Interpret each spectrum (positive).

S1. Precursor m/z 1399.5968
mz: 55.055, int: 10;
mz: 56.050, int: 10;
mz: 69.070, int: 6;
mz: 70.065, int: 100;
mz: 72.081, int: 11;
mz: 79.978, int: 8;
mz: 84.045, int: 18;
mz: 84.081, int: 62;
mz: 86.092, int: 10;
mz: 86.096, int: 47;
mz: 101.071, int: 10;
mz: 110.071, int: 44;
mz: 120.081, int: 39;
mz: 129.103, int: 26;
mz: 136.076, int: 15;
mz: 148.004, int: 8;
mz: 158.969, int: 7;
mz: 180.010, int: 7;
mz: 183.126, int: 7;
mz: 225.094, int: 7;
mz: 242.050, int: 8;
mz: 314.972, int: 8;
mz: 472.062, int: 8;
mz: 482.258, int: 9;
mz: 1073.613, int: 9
Small ions: 136.076 C8H10NO+, 129.103 C6H13N2O+, 120.081 C8H10N+, 110.071 C5H8N3+, 101.071 C4H9N2O+, 86.096 C5H12N+, 84.081 C5H10N+, 84.045 C4H6NO+, 72.081 C4H10N+, 70.065 C4H8N+, 69.070 C5H9+, 56.050 C3H6N+, 55.055 C4H7+. Commonly read as 120.081 (phenylalanine immonium), 110.071 (histidine immonium), 86.096 (leucine or isoleucine immonium), though other structures fit. Observed at 293 s.

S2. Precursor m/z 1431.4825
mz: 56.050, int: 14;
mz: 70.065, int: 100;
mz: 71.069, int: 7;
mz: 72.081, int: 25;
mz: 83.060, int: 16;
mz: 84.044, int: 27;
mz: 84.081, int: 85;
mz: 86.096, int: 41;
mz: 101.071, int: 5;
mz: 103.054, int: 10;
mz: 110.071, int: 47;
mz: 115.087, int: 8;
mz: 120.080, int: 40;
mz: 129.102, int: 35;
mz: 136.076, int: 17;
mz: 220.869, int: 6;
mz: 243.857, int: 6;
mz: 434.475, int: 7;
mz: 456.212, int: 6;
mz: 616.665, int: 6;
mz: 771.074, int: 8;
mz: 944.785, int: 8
Small ions: 136.076 C8H10NO+, 129.102 C6H13N2O+, 120.080 C8H10N+, 110.071 C5H8N3+, 103.054 C8H7+, 101.071 C4H9N2O+, 86.096 C5H12N+, 84.081 C5H10N+, 84.044 C4H6NO+, 83.060 C4H7N2+, 72.081 C4H10N+, 70.065 C4H8N+, 56.050 C3H6N+. Commonly read as 136.076 (tyrosine immonium), 120.080 (phenylalanine immonium), 110.071 (histidine immonium), though other structures fit. Observed at 309 s.

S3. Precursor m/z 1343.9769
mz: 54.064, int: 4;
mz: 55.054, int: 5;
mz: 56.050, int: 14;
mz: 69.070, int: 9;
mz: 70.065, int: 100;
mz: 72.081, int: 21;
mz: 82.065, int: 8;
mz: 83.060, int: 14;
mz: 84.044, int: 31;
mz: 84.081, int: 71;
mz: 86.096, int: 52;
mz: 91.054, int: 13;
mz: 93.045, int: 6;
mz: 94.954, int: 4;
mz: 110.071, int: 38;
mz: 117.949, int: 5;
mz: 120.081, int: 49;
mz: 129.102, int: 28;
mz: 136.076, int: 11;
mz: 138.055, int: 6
Small ions: 138.055 C7H8NO2+, 136.076 C8H10NO+, 129.102 C6H13N2O+, 120.081 C8H10N+, 110.071 C5H8N3+, 93.045 C5H5N2+, 91.054 C7H7+, 86.096 C5H12N+, 84.081 C5H10N+, 84.044 C4H6NO+, 83.060 C4H7N2+, 82.065 C5H8N+, 72.081 C4H10N+, 70.065 C4H8N+, 69.070 C5H9+, 56.050 C3H6N+. Commonly read as 120.081 (phenylalanine immonium), 110.071 (histidine immonium), 86.096 (leucine or isoleucine immonium), though other structures fit. Observed at 317 s.

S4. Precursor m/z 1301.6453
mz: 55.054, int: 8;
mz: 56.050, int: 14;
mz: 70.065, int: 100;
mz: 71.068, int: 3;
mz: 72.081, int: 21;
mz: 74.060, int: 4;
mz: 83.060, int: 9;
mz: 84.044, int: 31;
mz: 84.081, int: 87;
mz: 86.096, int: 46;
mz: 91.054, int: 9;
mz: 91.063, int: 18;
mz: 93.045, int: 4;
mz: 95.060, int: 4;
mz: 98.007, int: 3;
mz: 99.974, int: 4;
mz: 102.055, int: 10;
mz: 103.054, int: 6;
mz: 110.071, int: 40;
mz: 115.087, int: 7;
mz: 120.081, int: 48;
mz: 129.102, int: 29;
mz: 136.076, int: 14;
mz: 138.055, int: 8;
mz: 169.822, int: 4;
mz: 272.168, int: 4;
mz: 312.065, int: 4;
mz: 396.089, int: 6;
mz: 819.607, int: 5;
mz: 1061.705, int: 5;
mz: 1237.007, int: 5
Small ions: 138.055 C7H8NO2+, 136.076 C8H10NO+, 129.102 C6H13N2O+, 120.081 C8H10N+, 115.087 C5H11N2O+, 110.071 C5H8N3+, 103.054 C8H7+, 102.055 C4H8NO2+, 91.054 C7H7+, 86.096 C5H12N+, 84.081 C5H10N+, 84.044 C4H6NO+, 83.060 C4H7N2+, 72.081 C4H10N+, 70.065 C4H8N+, 56.050 C3H6N+, 55.054 C4H7+. Commonly read as 120.081 (phenylalanine immonium), 110.071 (histidine immonium), 86.096 (leucine or isoleucine immonium), though other structures fit. Observed at 316 s.

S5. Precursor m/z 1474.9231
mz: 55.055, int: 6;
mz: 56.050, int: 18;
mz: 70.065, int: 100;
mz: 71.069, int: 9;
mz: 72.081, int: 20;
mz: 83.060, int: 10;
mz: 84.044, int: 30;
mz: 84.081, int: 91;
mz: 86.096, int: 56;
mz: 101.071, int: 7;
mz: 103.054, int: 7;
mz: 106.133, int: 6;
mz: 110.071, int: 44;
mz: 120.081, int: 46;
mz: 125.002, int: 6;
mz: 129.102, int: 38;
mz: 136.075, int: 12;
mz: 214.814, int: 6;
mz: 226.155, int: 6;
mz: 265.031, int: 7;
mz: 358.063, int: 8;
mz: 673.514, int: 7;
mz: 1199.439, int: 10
Small ions: 136.075 C8H10NO+, 129.102 C6H13N2O+, 120.081 C8H10N+, 110.071 C5H8N3+, 103.054 C8H7+, 101.071 C4H9N2O+, 86.096 C5H12N+, 84.081 C5H10N+, 84.044 C4H6NO+, 83.060 C4H7N2+, 72.081 C4H10N+, 70.065 C4H8N+, 56.050 C3H6N+, 55.055 C4H7+. Commonly read as 120.081 (phenylalanine immonium), 110.071 (histidine immonium), 86.096 (leucine or isoleucine immonium), though other structures fit. Observed at 316 s.

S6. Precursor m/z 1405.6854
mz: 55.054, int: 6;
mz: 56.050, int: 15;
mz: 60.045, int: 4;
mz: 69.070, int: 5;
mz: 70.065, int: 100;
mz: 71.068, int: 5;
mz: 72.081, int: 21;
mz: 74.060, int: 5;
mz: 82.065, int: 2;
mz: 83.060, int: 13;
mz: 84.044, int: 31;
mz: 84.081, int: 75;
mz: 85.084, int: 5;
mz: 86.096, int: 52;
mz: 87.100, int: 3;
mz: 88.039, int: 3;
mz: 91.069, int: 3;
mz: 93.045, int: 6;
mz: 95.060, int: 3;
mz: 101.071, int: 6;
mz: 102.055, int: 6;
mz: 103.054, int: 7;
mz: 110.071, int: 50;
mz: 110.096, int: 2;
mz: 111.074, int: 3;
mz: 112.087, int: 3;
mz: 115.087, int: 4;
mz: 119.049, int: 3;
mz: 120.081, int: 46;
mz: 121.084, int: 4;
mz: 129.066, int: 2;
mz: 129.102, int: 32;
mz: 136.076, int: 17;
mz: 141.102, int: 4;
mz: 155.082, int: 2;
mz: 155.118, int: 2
Small ions: 136.076 C8H10NO+, 129.102 C6H13N2O+, 120.081 C8H10N+, 110.071 C5H8N3+, 103.054 C8H7+, 102.055 C4H8NO2+, 101.071 C4H9N2O+, 93.045 C5H5N2+, 86.096 C5H12N+, 84.081 C5H10N+, 84.044 C4H6NO+, 83.060 C4H7N2+, 74.060 C3H8NO+, 72.081 C4H10N+, 70.065 C4H8N+, 56.050 C3H6N+, 55.054 C4H7+. Commonly read as 136.076 (tyrosine immonium), 120.081 (phenylalanine immonium), 110.071 (histidine immonium), though other structures fit. Observed at 295 s.

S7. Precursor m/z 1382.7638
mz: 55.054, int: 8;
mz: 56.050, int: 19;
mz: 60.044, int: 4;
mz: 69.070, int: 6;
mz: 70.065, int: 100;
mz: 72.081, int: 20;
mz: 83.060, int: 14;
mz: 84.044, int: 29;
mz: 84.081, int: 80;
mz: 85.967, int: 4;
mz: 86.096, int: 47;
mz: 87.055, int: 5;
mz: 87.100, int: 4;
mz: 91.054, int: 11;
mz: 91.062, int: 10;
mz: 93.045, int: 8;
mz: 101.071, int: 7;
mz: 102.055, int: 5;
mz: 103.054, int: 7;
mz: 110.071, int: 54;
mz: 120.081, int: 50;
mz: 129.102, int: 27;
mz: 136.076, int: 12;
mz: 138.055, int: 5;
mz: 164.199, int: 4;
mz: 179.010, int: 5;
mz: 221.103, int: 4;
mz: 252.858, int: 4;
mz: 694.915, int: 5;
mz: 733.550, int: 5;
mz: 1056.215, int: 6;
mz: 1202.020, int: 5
Small ions: 136.076 C8H10NO+, 129.102 C6H13N2O+, 120.081 C8H10N+, 110.071 C5H8N3+, 103.054 C8H7+, 101.071 C4H9N2O+, 93.045 C5H5N2+, 91.054 C7H7+, 86.096 C5H12N+, 84.081 C5H10N+, 84.044 C4H6NO+, 83.060 C4H7N2+, 72.081 C4H10N+, 70.065 C4H8N+, 69.070 C5H9+, 56.050 C3H6N+, 55.054 C4H7+. Commonly read as 120.081 (phenylalanine immonium), 110.071 (histidine immonium), 86.096 (leucine or isoleucine immonium), though other structures fit. Observed at 318 s.

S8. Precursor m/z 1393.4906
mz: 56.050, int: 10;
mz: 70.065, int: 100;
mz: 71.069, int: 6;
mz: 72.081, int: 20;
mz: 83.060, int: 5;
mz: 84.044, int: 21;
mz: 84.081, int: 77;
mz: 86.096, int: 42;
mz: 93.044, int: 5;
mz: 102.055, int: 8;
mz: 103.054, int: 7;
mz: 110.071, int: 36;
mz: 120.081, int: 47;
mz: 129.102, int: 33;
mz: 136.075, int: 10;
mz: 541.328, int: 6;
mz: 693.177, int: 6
Small ions: 136.075 C8H10NO+, 120.081 C8H10N+, 110.071 C5H8N3+, 103.054 C8H7+, 102.055 C4H8NO2+, 93.044 C5H5N2+, 86.096 C5H12N+, 84.081 C5H10N+, 84.044 C4H6NO+, 83.060 C4H7N2+, 72.081 C4H10N+, 70.065 C4H8N+, 56.050 C3H6N+. Commonly read as 120.081 (phenylalanine immonium), 110.071 (histidine immonium), 86.096 (leucine or isoleucine immonium), though other structures fit. Observed at 314 s.

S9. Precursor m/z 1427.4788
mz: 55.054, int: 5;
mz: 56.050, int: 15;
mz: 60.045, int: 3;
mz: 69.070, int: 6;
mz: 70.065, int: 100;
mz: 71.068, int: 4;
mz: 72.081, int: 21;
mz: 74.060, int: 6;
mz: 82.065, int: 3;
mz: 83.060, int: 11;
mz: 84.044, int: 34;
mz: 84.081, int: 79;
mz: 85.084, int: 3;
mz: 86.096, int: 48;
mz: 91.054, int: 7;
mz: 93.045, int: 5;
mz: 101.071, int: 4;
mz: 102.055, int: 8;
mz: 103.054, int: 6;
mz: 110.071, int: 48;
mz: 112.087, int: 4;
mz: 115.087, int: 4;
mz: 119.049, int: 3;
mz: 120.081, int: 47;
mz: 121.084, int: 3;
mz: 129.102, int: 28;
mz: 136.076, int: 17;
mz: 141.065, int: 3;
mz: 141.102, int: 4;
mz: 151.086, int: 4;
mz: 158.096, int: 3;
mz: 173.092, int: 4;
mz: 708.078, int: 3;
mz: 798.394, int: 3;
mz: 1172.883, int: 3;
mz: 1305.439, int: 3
Small ions: 136.076 C8H10NO+, 129.102 C6H13N2O+, 120.081 C8H10N+, 110.071 C5H8N3+, 103.054 C8H7+, 102.055 C4H8NO2+, 93.045 C5H5N2+, 91.054 C7H7+, 86.096 C5H12N+, 84.081 C5H10N+, 84.044 C4H6NO+, 83.060 C4H7N2+, 74.060 C3H8NO+, 72.081 C4H10N+, 70.065 C4H8N+, 69.070 C5H9+, 56.050 C3H6N+. Commonly read as 136.076 (tyrosine immonium), 120.081 (phenylalanine immonium), 110.071 (histidine immonium), though other structures fit. Observed at 314 s.

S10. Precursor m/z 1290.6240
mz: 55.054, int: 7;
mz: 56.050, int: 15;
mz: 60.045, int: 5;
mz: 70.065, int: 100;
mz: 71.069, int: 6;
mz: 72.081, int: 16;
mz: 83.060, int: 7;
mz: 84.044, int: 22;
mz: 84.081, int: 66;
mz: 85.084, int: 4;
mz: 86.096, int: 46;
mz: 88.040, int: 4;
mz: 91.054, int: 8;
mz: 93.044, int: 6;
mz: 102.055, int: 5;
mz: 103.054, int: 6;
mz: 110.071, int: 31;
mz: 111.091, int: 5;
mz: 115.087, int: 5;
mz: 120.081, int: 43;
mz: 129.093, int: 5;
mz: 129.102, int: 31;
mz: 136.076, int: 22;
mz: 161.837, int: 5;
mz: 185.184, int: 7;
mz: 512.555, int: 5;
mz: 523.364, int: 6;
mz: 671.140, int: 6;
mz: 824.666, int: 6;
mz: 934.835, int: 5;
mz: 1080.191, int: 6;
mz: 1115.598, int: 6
Small ions: 136.076 C8H10NO+, 129.102 C6H13N2O+, 120.081 C8H10N+, 110.071 C5H8N3+, 103.054 C8H7+, 93.044 C5H5N2+, 91.054 C7H7+, 86.096 C5H12N+, 84.081 C5H10N+, 84.044 C4H6NO+, 83.060 C4H7N2+, 72.081 C4H10N+, 70.065 C4H8N+, 56.050 C3H6N+, 55.054 C4H7+. Commonly read as 136.076 (tyrosine immonium), 120.081 (phenylalanine immonium), 110.071 (histidine immonium), though other structures fit. Observed at 296 s.

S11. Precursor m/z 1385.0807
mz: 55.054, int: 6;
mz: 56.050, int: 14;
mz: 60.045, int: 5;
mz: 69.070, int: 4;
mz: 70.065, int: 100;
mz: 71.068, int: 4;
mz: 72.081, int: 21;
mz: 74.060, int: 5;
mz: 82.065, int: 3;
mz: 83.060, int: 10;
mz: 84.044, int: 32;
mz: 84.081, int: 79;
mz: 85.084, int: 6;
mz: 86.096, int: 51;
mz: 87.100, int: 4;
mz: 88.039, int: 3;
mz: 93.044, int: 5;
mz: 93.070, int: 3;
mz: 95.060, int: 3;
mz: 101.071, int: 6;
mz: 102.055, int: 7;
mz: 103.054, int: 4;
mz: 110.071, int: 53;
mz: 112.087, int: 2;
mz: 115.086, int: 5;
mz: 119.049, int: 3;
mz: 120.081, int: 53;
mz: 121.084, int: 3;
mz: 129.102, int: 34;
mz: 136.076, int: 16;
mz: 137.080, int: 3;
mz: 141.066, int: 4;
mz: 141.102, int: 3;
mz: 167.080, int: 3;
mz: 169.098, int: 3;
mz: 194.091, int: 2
Small ions: 136.076 C8H10NO+, 129.102 C6H13N2O+, 120.081 C8H10N+, 110.071 C5H8N3+, 102.055 C4H8NO2+, 101.071 C4H9N2O+, 93.044 C5H5N2+, 86.096 C5H12N+, 84.081 C5H10N+, 84.044 C4H6NO+, 83.060 C4H7N2+, 74.060 C3H8NO+, 72.081 C4H10N+, 70.065 C4H8N+, 60.045 C2H6NO+, 56.050 C3H6N+, 55.054 C4H7+. Commonly read as 136.076 (tyrosine immonium), 120.081 (phenylalanine immonium), 110.071 (histidine immonium), though other structures fit. Observed at 316 s.

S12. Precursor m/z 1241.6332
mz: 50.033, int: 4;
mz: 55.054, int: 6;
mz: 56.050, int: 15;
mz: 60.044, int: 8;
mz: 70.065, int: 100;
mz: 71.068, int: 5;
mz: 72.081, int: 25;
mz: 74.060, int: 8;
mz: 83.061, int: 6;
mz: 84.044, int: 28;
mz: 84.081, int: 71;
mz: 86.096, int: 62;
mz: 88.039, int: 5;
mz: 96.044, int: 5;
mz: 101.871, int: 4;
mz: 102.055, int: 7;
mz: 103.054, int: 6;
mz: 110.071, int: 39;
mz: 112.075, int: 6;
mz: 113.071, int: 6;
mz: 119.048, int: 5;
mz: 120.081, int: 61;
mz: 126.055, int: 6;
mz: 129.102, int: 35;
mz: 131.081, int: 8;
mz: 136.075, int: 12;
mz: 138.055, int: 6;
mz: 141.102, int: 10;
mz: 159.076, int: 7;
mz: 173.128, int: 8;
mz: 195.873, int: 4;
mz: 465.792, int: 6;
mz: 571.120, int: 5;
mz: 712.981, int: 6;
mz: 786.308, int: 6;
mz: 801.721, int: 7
Ion formula probably C57H89N14O15S+. Observed at 317 s.
Fragment ions: 173.128 C8H17N2O2+; 159.076 C6H11N2O3+; 141.102 C7H13N2O+; 138.055 C7H8NO2+; 136.075 C8H10NO+; 131.081 C5H11N2O2+; 129.102 C6H13N2O+; 126.055 C6H8NO2+; 120.081 C8H10N+; 119.048 C8H7O+; 113.071 C5H9N2O+; 110.071 C5H8N3+; 103.054 C8H7+; 102.055 C4H8NO2+; 96.044 C5H6NO+; 88.039 C3H6NO2+; 86.096 C5H12N+; 84.081 C5H10N+; 84.044 C4H6NO+; 83.061 C4H7N2+; 74.060 C3H8NO+; 72.081 C4H10N+; 70.065 C4H8N+; 60.044 C2H6NO+; 56.050 C3H6N+; 55.054 C4H7+

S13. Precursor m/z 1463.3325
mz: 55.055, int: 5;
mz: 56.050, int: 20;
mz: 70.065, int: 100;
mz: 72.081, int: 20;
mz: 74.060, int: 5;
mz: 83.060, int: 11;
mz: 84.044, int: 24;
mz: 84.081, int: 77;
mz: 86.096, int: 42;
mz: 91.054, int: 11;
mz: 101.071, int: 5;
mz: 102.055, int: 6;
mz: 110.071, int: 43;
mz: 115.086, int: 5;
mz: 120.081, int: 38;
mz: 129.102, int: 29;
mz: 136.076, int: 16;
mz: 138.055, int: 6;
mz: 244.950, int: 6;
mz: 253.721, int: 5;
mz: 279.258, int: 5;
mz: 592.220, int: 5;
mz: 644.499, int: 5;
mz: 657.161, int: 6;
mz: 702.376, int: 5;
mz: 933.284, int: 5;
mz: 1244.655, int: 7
Small ions: 138.055 C7H8NO2+, 136.076 C8H10NO+, 129.102 C6H13N2O+, 120.081 C8H10N+, 115.086 C5H11N2O+, 110.071 C5H8N3+, 102.055 C4H8NO2+, 91.054 C7H7+, 86.096 C5H12N+, 84.081 C5H10N+, 84.044 C4H6NO+, 83.060 C4H7N2+, 72.081 C4H10N+, 70.065 C4H8N+, 56.050 C3H6N+, 55.055 C4H7+. Commonly read as 136.076 (tyrosine immonium), 120.081 (phenylalanine immonium), 110.071 (histidine immonium), though other structures fit. Observed at 300 s.

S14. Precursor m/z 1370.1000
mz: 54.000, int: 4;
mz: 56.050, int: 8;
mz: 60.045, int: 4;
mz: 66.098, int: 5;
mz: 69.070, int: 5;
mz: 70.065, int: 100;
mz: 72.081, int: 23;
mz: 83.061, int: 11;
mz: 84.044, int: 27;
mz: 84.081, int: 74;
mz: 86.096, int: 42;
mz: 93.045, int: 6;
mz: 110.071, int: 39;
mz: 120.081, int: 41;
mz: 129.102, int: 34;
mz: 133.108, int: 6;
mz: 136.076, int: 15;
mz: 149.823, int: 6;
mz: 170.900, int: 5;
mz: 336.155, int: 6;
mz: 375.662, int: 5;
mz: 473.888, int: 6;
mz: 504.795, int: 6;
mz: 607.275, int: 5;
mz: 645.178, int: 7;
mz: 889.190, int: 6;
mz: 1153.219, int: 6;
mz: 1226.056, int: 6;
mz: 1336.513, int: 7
Small ions: 136.076 C8H10NO+, 129.102 C6H13N2O+, 120.081 C8H10N+, 110.071 C5H8N3+, 93.045 C5H5N2+, 86.096 C5H12N+, 84.081 C5H10N+, 84.044 C4H6NO+, 83.061 C4H7N2+, 72.081 C4H10N+, 70.065 C4H8N+, 69.070 C5H9+, 56.050 C3H6N+. Commonly read as 136.076 (tyrosine immonium), 120.081 (phenylalanine immonium), 110.071 (histidine immonium), though other structures fit. Observed at 294 s.

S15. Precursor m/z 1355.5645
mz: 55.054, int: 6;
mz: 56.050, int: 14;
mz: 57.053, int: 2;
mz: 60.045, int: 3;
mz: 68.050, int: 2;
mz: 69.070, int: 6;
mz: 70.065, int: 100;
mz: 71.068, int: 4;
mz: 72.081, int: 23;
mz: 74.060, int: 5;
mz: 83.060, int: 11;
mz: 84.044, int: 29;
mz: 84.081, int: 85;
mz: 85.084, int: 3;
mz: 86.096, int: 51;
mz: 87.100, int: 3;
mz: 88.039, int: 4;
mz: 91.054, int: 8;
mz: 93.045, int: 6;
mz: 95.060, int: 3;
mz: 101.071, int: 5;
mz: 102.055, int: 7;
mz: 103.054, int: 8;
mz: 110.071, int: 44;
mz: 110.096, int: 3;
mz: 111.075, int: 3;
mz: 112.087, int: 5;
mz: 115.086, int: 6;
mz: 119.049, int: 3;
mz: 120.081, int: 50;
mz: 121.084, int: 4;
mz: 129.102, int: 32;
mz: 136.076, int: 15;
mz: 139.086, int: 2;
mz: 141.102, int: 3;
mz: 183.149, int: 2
Small ions: 136.076 C8H10NO+, 129.102 C6H13N2O+, 120.081 C8H10N+, 115.086 C5H11N2O+, 110.071 C5H8N3+, 103.054 C8H7+, 102.055 C4H8NO2+, 101.071 C4H9N2O+, 93.045 C5H5N2+, 91.054 C7H7+, 86.096 C5H12N+, 84.081 C5H10N+, 84.044 C4H6NO+, 83.060 C4H7N2+, 74.060 C3H8NO+, 72.081 C4H10N+, 70.065 C4H8N+, 69.070 C5H9+, 56.050 C3H6N+, 55.054 C4H7+. Commonly read as 120.081 (phenylalanine immonium), 110.071 (histidine immonium), 86.096 (leucine or isoleucine immonium), though other structures fit. Observed at 315 s.

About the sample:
Sample origin: Mus musculus
MS platform: Q Exactive
Extract: 70% methanol
Material: blood serum
Title: BAAT knockout mouse metabolome
Repository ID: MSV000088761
